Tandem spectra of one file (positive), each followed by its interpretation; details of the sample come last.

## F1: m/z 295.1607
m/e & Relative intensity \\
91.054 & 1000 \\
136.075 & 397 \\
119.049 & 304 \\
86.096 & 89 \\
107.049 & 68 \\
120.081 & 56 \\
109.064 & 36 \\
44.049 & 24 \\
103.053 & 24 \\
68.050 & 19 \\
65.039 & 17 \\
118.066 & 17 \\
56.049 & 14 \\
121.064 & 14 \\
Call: Fragments with one fitting formula: 120.081 C8H10N+, 91.054 C7H7+, 86.096 C5H12N+. Formula candidates: C10H23N4O6+ 0.19. Eluted at 2.2 min.

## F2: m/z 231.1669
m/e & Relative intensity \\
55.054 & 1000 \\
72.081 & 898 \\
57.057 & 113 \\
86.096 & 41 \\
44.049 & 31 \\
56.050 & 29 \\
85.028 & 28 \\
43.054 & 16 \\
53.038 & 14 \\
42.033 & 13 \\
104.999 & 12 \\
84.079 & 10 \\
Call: No confident match or formula. Eluted at 1.9 min.

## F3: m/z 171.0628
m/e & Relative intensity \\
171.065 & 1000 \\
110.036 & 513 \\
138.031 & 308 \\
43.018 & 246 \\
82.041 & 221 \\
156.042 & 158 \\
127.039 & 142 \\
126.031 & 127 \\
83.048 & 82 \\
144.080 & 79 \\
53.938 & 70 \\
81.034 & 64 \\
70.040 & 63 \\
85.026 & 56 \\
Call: Likely formula C8H10O4 ([M+H]+, ion C8H11O4+). Eluted at 2.5 min.
Annotated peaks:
  171.065 C8H11O4+ (precursor)
  156.042 C7H8O4+•
  138.031 C7H6O3+•
  127.039 C6H7O3+ (loss of C2H4O)
  126.031 C6H6O3+•
  110.036 C6H6O2+•
  83.048 C5H7O+ (loss of C3H4O3)
  81.034 C5H5O+ (loss of C3H6O3)
  43.018 C2H3O+

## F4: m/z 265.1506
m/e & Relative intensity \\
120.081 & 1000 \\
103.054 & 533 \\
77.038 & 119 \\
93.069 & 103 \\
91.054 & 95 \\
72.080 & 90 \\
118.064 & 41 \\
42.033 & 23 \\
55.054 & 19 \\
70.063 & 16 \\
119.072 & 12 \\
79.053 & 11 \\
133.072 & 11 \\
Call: Fragments with one fitting formula: 93.069 C7H9+, 72.080 C4H10N+. Formula candidates: C9H21N4O5+ 0.25. Eluted at 2.1 min.

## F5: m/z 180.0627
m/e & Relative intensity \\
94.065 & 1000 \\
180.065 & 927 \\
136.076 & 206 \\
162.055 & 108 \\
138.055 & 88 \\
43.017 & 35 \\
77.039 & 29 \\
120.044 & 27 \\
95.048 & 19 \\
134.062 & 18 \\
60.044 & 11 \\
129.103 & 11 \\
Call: Fragments with one fitting formula: 94.065 C6H8N+. Formula candidates: C7H11NNaO3+ 0.14. Eluted at 2.4 min.

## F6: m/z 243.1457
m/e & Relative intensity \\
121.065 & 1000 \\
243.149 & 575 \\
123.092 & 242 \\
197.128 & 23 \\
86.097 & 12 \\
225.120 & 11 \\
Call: Likely formula C15H18N2O ([M+H]+, ion C15H19N2O+). Eluted at 2.3 min.
Annotated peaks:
  243.149 C15H19N2O+ (precursor)
  123.092 C7H11N2+
  121.065 C8H9O+

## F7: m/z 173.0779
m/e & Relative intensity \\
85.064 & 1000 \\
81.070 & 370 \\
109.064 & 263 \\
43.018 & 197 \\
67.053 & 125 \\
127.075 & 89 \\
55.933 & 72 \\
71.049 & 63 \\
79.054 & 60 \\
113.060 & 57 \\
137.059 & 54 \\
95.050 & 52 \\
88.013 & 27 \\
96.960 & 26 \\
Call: No confident match or formula. Eluted at 2.6 min.

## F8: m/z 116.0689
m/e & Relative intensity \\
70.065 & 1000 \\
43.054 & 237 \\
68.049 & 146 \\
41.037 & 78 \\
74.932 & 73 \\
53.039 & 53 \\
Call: Fragments with one fitting formula: 70.065 C4H8N+, 68.049 C4H6N+, 43.054 C3H7+. Eluted at 2.1 min.

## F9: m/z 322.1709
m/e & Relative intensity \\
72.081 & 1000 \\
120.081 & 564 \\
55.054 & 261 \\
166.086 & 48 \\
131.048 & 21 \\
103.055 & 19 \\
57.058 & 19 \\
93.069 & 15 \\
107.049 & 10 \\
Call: Fragments with one fitting formula: 120.081 C8H10N+, 72.081 C4H10N+, 55.054 C4H7+. Eluted at 2.6 min.

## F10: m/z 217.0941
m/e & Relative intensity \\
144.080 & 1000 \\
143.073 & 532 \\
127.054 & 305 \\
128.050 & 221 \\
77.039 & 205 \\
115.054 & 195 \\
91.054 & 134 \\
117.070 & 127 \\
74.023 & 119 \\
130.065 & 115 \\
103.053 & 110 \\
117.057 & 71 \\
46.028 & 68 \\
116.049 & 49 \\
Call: Fragments with one fitting formula: 117.070 C9H9+, 103.053 C8H7+, 91.054 C7H7+, 77.039 C6H5+, 74.023 C2H4NO2+. Eluted at 2.5 min.

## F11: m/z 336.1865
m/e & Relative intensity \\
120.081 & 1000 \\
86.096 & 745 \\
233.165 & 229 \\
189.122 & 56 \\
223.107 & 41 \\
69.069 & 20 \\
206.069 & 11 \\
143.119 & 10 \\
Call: Fragments with one fitting formula: 120.081 C8H10N+, 86.096 C5H12N+. Eluted at 2.4 min.

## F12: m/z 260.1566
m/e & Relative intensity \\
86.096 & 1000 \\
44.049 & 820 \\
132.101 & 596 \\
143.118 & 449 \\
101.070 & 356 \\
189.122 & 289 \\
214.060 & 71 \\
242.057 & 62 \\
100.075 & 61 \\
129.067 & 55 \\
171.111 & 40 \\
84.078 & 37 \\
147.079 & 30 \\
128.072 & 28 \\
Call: Fragments with one fitting formula: 86.096 C5H12N+, 44.049 C2H6N+. Eluted at 1.8 min.

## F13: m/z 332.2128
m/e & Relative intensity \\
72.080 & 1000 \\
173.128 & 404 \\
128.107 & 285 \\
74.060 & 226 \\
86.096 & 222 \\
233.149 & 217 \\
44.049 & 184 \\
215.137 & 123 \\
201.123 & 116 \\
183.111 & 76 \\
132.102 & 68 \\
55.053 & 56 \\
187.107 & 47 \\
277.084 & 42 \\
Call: Fragments with one fitting formula: 86.096 C5H12N+, 74.060 C3H8NO+, 72.080 C4H10N+, 55.053 C4H7+, 44.049 C2H6N+. Eluted at 2.4 min.

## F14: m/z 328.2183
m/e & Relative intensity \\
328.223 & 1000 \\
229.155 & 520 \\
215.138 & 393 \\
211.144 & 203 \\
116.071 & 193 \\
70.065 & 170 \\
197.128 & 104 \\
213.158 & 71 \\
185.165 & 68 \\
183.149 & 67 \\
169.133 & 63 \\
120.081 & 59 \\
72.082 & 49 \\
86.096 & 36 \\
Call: Fragments with one fitting formula: 120.081 C8H10N+, 116.071 C5H10NO2+, 86.096 C5H12N+, 70.065 C4H8N+. Eluted at 2.3 min.

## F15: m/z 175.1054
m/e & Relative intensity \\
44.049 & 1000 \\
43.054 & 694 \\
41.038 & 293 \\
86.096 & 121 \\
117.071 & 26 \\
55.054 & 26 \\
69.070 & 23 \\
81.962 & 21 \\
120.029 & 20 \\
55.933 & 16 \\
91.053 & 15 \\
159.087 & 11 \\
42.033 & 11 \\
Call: Fragments with one fitting formula: 44.049 C2H6N+, 41.038 C3H5+. Eluted at 2.5 min.

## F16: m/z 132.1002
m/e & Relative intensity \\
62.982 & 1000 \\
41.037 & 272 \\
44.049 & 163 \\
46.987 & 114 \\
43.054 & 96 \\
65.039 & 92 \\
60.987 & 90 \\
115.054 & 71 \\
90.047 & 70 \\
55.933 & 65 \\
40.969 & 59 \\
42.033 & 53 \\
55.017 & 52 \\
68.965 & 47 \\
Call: Neutral losses: C3H9NO2 to 41.037. Fragments with one fitting formula: 44.049 C2H6N+, 43.054 C3H7+, 42.033 C2H4N+. Eluted at 2.5 min.

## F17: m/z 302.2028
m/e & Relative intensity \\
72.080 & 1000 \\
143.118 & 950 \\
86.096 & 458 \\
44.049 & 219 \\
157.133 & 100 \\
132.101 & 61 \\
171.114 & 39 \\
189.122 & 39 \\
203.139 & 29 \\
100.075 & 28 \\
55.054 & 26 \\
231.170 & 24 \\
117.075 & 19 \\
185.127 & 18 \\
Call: Fragments with one fitting formula: 143.118 C7H15N2O+, 86.096 C5H12N+, 72.080 C4H10N+, 44.049 C2H6N+. Eluted at 2.3 min.

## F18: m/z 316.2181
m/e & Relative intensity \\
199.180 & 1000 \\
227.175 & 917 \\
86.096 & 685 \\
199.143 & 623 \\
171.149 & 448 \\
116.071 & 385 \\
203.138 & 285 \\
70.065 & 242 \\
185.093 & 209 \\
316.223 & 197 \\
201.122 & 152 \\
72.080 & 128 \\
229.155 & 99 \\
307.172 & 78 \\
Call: Fragments with one fitting formula: 116.071 C5H10NO2+, 86.096 C5H12N+, 72.080 C4H10N+, 70.065 C4H8N+. Eluted at 2.1 min.

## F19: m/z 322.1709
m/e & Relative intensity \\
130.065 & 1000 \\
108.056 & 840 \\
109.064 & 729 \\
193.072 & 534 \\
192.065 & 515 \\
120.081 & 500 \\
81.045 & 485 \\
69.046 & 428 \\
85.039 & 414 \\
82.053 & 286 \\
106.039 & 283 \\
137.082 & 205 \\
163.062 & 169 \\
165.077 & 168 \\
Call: Fragments with one fitting formula: 120.081 C8H10N+, 106.039 C5H4N3+, 85.039 C3H5N2O+, 81.045 C4H5N2+, 69.046 C3H5N2+. Formula candidates: C11H24N5O6+ 0.13. Eluted at 2.2 min.

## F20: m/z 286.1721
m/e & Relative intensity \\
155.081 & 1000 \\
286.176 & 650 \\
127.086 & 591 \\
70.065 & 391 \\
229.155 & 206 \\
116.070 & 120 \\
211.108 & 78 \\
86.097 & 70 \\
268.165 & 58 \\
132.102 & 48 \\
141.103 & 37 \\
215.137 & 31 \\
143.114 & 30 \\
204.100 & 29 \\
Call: Fragments with one fitting formula: 116.070 C5H10NO2+, 86.097 C5H12N+, 70.065 C4H8N+. Eluted at 2.1 min.

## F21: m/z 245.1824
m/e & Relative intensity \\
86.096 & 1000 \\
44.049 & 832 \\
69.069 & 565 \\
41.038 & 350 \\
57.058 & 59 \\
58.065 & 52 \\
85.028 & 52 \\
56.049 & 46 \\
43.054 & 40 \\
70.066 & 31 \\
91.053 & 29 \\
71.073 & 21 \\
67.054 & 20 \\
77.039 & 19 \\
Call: Fragments with one fitting formula: 44.049 C2H6N+, 41.038 C3H5+. Eluted at 2.3 min.

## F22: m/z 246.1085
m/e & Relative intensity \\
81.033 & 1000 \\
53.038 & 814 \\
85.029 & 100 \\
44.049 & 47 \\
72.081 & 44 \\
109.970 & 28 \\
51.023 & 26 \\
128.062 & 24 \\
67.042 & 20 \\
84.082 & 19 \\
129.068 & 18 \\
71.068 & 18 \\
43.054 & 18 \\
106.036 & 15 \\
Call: Fragments with one fitting formula: 85.029 C4H5O2+, 53.038 C4H5+. Formula candidates: C9H16N3O5+ 0.18. Eluted at 2.5 min.

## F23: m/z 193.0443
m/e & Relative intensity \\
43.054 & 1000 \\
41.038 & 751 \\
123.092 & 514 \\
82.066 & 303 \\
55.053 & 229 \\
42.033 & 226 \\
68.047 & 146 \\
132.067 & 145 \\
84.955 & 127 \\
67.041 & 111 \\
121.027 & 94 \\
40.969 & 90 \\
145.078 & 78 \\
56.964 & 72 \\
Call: Fragments with one fitting formula: 55.053 C4H7+, 41.038 C3H5+. Eluted at 2.5 min.

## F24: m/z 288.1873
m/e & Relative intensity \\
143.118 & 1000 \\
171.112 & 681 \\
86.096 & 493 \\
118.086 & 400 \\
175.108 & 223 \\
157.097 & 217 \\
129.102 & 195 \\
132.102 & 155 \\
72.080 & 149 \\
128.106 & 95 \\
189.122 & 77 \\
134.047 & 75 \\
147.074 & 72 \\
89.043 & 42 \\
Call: Fragments with one fitting formula: 143.118 C7H15N2O+, 129.102 C6H13N2O+, 86.096 C5H12N+, 72.080 C4H10N+. Eluted at 2.2 min.

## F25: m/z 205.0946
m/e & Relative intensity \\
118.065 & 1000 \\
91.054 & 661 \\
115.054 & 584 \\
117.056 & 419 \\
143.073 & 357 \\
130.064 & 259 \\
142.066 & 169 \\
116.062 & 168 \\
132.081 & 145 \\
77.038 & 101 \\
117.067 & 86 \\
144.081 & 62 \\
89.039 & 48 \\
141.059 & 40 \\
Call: Fragments with one fitting formula: 130.064 C9H8N+, 115.054 C9H7+, 91.054 C7H7+, 77.038 C6H5+. Eluted at 2.0 min.

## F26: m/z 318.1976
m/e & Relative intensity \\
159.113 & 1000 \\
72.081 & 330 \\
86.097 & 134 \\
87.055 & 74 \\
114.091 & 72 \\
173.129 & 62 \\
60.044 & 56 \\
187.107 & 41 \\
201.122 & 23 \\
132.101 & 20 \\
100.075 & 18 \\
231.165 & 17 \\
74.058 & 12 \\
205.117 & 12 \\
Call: Fragments with one fitting formula: 87.055 C3H7N2O+, 86.097 C5H12N+, 72.081 C4H10N+, 60.044 C2H6NO+. Eluted at 2.3 min.

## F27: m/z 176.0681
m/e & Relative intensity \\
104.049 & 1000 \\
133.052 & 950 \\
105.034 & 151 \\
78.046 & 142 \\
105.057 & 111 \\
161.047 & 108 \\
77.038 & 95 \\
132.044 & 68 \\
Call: Fragments with one fitting formula: 104.049 C7H6N+, 77.038 C6H5+. Eluted at 2.2 min.

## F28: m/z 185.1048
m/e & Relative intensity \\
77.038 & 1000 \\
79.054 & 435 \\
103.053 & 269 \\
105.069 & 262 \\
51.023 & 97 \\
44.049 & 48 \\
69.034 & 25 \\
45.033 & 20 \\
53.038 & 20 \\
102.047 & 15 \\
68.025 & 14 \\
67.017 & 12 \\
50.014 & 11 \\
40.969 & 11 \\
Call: Fragments with one fitting formula: 105.069 C8H9+, 103.053 C8H7+, 79.054 C6H7+, 77.038 C6H5+, 51.023 C4H3+. Formula candidates: C5H18N2O3P+ 0.33. Eluted at 2.2 min.

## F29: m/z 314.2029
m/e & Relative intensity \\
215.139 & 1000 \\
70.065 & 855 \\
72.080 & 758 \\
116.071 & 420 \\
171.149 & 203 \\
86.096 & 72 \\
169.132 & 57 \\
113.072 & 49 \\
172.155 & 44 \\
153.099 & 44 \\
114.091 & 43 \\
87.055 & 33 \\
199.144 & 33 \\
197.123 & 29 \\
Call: Fragments with one fitting formula: 116.071 C5H10NO2+, 86.096 C5H12N+, 72.080 C4H10N+, 70.065 C4H8N+. Eluted at 1.9 min.

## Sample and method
Organism: Penicillium atrosanguineum
Instrument: 6545 Q-TOF LC/MS
Preparation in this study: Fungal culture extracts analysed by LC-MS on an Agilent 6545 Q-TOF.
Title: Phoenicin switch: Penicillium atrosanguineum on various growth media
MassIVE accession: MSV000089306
